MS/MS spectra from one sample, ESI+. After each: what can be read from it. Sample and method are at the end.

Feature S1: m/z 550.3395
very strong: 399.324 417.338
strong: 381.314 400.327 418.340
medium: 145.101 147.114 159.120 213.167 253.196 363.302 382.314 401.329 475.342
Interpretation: Ion formula C27H52NO8S+; adduct and structure open. It comes off at 288 s.

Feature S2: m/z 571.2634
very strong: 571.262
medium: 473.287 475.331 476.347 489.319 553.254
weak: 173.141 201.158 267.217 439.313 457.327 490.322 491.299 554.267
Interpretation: Losses from the precursor: H2O to 553.254, H3PO4 to 473.287. It comes off at 291 s.

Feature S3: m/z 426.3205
very strong: 355.262 [C24H35O2+]
strong: 356.262
medium: 105.067 106.072 119.085 [C9H11+] 131.090 145.097 147.118 181.121 [C11H17O2+] 197.125 213.160 227.179 [C17H23+] 229.161 245.154
Interpretation: [M+NH4]+ of C24H40O5; probably cholic acid, CC(CCC(=O)O)C1CCC2C3C(O)CC4CC(O)CCC4(C)C3CC(O)C12C or a near isomer. Likely class: Steroids and steroid derivatives. It comes off at 310 s.
Possible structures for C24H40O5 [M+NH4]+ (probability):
- cholic acid, CC(CCC(=O)O)C1CCC2C3C(O)CC4CC(O)CCC4(C)C3CC(O)C12C, p=11%
- avicholic acid, CC(CCC(=O)O)C1C(O)CC2C3C(O)CC4CC(O)CCC4(C)C3CCC21C, p=8%
- CC(CCC(=O)O)C1CCC2C3C(O)CC4CC(O)CCC4(C)C3C(O)CC12C, p=5%
- 3alpha,12alpha,15alpha-Trihydroxy-5beta-cholan-24-oic Acid, CC(CCC(=O)O)C1CC(O)C2C3CCC4CC(O)CCC4(C)C3CC(O)C12C, p=3%
- none of these, p=73%

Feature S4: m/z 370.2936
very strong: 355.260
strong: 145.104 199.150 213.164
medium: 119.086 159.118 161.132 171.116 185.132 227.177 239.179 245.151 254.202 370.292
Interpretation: Ion formula C21H40NO4+; adduct and structure open. A better scan would help confirm this. Much of the strong signal is not assigned to this ion. It comes off at 311 s.

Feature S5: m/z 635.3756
very strong: 459.343 [C27H48NaO4+]
strong: 460.343 635.373 [precursor]
medium: 199.020 [C6H8NaO6+] 217.029 461.342 477.346 478.364
weak: 384.340 459.204
Interpretation: C33H56NaO10+; most likely C33H56O10 as [M+Na]+. No structure assigned. Likely class: Steroids and steroid derivatives. A better scan would help confirm this. It comes off at 312 s.
Possible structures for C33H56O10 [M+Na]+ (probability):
- cholestane-3,7,12,25-tetrol-3-glucuronide, CC(CCCC(C)(C)O)C1CCC2C3C(O)CC4CC(OC5OC(C(=O)O)C(O)C(O)C5O)CCC4(C)C3CC(O)C12C, p=14%
- CC(C)CC(CC(C)C1CCC2C3C(O)CC4CC(O)CCC4(C)C3CC(O)C12C)OC1OC(C(=O)O)C(O)C(O)C1O, p=3%
- none of these, p=83%

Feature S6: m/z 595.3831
very strong: 383.329 [C27H43O+]
strong: 127.110 [C8H15O+] 141.017 [C6H5O4+] 189.165 [C14H21+] 215.182 255.211 [C19H27+] 365.317 [C27H41+] 384.334
medium: 109.099 135.118 [C10H15+] 163.147 [C12H19+] 177.159 203.177 229.189
Interpretation: Ion formula probably C33H55O9+. Likely class: Steroids and steroid derivatives. It comes off at 312 s.

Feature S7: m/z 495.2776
very strong: 161.134 [C12H17+] 201.165 [C15H21+] 215.180 [C16H23+] 399.320 415.317 [C27H43O3+]
strong: 135.117 [C10H15+] 145.103 147.116 [C11H15+] 159.112 173.134 [C10H21S+] 175.147 [C13H19+] 187.148 [C14H19+] 189.163 [C14H21+] 213.162 [C16H21+]
Interpretation: C27H43O6S+; most likely C27H46O8S as [M+H-2H2O]+. No structure assigned. Likely class: Steroids and steroid derivatives. A better scan would help confirm this. It comes off at 314 s.

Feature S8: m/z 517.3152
very strong: 383.330 401.339
strong: 135.115 [C10H15+] 161.134 [C12H17+] 175.149 [C13H19+] 189.165 [C14H21+] 201.164 [C15H21+] 203.178 [C15H23+] 215.180 [C16H23+] 257.227 283.243 365.318 384.334 402.342
Interpretation: C27H49O7S+; most likely C27H48O7S as [M+H]+. No structure assigned. Likely class: Steroids and steroid derivatives. It comes off at 319 s.

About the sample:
Source given for the study: animalia
Mass spectrometer: maXis
Preparation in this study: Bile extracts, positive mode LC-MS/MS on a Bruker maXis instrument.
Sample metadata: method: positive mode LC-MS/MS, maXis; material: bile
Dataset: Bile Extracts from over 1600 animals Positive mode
